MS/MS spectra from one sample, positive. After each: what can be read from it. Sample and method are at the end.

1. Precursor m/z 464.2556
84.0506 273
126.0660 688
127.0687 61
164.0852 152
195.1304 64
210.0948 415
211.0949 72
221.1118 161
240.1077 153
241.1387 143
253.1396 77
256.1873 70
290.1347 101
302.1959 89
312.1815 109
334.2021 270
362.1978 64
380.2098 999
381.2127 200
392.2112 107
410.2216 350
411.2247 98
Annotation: Losses from the precursor: 3 H2O to 410.2216. Small ions: 126.0660 C5H8N3O+. Observed at 1.1 min.

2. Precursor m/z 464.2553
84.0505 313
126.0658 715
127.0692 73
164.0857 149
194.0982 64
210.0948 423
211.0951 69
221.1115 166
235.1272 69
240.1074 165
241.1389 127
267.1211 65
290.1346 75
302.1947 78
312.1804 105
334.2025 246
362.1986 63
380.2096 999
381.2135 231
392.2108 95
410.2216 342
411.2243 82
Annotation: Losses from the precursor: 3 H2O to 410.2216. Small ions: 126.0658 C5H8N3O+. Observed at 1.2 min.

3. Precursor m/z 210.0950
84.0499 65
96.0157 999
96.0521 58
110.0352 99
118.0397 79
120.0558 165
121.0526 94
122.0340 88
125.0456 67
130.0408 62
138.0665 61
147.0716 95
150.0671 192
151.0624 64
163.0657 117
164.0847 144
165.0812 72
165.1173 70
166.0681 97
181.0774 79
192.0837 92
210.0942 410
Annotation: Unassigned. Observed at 1.2 min.

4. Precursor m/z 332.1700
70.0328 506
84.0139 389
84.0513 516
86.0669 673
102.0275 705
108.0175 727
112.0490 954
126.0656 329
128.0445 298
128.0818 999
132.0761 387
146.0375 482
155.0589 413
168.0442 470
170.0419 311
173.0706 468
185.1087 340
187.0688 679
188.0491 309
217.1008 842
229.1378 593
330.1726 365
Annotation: Small ions: 128.0818 C5H10N3O+, 126.0656 C5H8N3O+. Observed at 1.2 min.

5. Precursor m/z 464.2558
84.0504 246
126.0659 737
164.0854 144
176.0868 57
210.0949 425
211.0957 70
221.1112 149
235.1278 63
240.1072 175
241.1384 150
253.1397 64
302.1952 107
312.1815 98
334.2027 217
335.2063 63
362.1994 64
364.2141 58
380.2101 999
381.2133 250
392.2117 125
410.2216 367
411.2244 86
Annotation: Losses from the precursor: 3 H2O to 410.2216. Small ions: 126.0659 C5H8N3O+. Observed at 1.2 min.

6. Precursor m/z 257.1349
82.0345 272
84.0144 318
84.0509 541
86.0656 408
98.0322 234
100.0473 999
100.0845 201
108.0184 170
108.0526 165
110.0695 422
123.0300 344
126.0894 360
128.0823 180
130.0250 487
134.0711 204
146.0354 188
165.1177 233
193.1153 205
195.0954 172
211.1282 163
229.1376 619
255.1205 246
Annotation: Losses from the precursor: CH2O2 to 211.1282. Small ions: 108.0184 C4H2N3O+. Observed at 1.2 min.

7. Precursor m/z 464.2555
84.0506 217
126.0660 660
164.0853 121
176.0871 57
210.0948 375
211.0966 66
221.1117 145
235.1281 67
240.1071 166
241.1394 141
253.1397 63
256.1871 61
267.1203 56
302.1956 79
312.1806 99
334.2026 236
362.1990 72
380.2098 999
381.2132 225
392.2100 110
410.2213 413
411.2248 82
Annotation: Losses from the precursor: 3 H2O to 410.2213. Small ions: 126.0660 C5H8N3O+. Observed at 1.3 min.

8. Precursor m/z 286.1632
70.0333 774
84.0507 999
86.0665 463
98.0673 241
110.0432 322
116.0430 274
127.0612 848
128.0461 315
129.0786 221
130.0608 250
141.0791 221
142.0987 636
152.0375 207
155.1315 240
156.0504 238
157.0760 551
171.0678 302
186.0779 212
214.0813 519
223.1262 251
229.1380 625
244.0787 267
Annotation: No confident match or formula. Observed at 1.3 min.

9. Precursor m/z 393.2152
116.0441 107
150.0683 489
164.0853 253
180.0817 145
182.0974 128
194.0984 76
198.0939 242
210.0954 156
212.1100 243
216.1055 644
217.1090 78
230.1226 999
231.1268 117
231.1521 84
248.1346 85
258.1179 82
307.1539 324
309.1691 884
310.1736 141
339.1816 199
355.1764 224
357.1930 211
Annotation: Losses from the precursor: 2 H2O to 357.1930, 3 H2O to 339.1816. Observed at 1.3 min.

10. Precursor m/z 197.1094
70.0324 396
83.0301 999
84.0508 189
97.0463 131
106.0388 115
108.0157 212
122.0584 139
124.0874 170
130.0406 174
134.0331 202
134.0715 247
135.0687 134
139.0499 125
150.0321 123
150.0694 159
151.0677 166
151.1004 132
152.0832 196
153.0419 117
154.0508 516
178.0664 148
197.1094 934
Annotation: Losses from the precursor: C2H6O to 151.0677. Observed at 1.3 min.

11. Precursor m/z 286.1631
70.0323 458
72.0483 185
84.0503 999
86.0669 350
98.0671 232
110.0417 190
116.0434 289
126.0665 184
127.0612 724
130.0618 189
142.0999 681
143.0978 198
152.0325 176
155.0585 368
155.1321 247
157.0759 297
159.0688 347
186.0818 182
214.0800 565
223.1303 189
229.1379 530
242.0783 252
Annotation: Unassigned. Observed at 1.3 min.

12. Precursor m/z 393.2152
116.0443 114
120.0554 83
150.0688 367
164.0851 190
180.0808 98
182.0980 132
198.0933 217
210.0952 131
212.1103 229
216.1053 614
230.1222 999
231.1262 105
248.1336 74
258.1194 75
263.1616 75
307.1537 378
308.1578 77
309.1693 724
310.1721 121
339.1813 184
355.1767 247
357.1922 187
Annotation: Losses from the precursor: 2 H2O to 357.1922, 3 H2O to 339.1813. Small ions: 120.0554 C6H6N3+. Observed at 1.3 min.

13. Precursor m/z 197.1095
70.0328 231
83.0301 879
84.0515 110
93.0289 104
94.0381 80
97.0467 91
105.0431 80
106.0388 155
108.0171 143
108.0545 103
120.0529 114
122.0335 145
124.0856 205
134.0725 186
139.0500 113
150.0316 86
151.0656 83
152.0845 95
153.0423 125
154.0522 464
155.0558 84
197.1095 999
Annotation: Unassigned. Observed at 1.3 min.

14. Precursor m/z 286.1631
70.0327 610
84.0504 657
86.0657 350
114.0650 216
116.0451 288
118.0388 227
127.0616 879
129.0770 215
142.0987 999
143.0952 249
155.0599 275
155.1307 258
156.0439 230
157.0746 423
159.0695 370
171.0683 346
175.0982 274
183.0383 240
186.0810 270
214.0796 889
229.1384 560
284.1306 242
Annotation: Unknown. Observed at 1.3 min.

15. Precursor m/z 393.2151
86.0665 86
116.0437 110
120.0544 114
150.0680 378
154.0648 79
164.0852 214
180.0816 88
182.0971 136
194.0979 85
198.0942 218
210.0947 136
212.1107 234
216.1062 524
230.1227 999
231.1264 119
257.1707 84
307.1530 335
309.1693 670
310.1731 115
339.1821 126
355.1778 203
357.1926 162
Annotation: Losses from the precursor: 2 H2O to 357.1926, 3 H2O to 339.1821. Observed at 1.4 min.

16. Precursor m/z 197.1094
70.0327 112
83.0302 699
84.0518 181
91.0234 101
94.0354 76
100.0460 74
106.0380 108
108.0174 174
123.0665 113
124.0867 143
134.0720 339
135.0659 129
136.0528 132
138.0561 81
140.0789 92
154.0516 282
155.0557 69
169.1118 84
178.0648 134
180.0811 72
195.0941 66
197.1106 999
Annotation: Unassigned. Observed at 1.4 min.

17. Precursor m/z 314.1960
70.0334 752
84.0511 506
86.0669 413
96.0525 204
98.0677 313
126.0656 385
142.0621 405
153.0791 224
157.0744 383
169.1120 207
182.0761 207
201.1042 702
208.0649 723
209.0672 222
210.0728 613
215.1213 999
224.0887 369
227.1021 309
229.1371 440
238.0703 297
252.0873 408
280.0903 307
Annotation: Small ions: 126.0656 C5H8N3O+. Observed at 1.4 min.

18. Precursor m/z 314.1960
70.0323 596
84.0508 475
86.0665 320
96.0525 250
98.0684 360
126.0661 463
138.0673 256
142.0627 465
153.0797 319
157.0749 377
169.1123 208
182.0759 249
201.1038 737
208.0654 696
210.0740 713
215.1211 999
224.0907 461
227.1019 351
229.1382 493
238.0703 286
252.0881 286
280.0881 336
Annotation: Small ions: 126.0661 C5H8N3O+. Observed at 1.4 min.

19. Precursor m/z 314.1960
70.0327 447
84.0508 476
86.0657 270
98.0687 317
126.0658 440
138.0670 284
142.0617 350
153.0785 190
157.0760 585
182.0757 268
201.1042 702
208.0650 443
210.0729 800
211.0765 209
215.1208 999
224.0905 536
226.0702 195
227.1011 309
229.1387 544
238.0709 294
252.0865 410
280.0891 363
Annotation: Small ions: 157.0760 C10H9N2+, 126.0658 C5H8N3O+. Observed at 1.5 min.

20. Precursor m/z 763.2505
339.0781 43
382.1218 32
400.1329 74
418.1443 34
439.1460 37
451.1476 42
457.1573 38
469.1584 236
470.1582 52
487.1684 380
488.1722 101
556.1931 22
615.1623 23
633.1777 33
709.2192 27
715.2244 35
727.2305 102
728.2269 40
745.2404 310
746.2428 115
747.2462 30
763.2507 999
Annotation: Losses from the precursor: H2O to 745.2404, 2 H2O to 727.2305. Observed at 1.5 min.

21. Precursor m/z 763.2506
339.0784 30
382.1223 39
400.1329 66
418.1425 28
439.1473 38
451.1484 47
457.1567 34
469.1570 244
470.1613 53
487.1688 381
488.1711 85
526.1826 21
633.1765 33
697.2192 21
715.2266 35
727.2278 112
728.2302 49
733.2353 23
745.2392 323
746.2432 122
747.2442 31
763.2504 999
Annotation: Losses from the precursor: H2O to 745.2392, 2 H2O to 727.2278. Observed at 1.5 min.

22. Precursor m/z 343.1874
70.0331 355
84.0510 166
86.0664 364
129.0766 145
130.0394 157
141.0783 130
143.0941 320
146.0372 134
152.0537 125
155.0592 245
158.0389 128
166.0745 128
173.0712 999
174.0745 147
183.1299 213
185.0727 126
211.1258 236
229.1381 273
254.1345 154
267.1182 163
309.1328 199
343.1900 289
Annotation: Small ions: 130.0394 C7H4N3+. Observed at 1.5 min.

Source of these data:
Sample origin: Amycolatopsis sp. AA4
Instrument: impact HD
Time: 4 days
Medium: ISP2 agar
Genome: CP024894
Strain: AA4
Method: C18 reversed phase, positive ESI, Q-TOF (impact HD)
Extract: 50% methanol in water
Dataset: Amycolatopsis sp AA4 - small dataset
Repository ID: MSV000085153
